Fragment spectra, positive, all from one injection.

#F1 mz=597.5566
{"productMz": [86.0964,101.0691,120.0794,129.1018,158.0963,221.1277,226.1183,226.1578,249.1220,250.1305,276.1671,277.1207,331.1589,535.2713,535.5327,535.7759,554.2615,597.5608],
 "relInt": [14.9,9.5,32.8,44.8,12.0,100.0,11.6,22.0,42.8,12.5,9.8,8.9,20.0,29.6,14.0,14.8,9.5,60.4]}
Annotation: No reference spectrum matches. Ranked ion formulas (unconfirmed): C36H73N2O4+ (70% of fragment height). It comes off at 5.0 min.

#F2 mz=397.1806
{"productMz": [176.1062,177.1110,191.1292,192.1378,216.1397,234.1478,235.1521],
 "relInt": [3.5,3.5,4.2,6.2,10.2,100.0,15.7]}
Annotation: Main product ions: 234.1478 C14H20NO2+, 216.1397 C11H22NOS+. Best ion formula, uncertain: C19H29N2O5S+. Class: Carboxylic acids and derivatives. It comes off at 4.9 min.

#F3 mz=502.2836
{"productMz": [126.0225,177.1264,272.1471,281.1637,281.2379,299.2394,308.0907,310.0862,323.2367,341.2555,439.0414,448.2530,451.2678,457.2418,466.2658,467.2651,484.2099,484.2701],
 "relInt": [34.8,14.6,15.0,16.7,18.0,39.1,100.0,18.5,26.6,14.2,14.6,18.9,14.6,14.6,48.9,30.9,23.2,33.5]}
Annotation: Fragment formulas: 484.2701 C25H42NO6S+, 448.2530 C25H38NO4S+, 323.2367 C23H31O+, 299.2394 C18H35OS+, 177.1264 C12H17O+, 126.0225 C2H8NO3S+. Best ion formula, uncertain: C25H44NO7S+. It comes off at 5.0 min.

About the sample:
Mass spectrometer: maXis
Study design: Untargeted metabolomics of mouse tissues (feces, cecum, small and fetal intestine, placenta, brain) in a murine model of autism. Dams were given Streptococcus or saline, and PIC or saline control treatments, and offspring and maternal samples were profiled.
Run details: run type: pooled QC
Study: CalTech murine model autism study
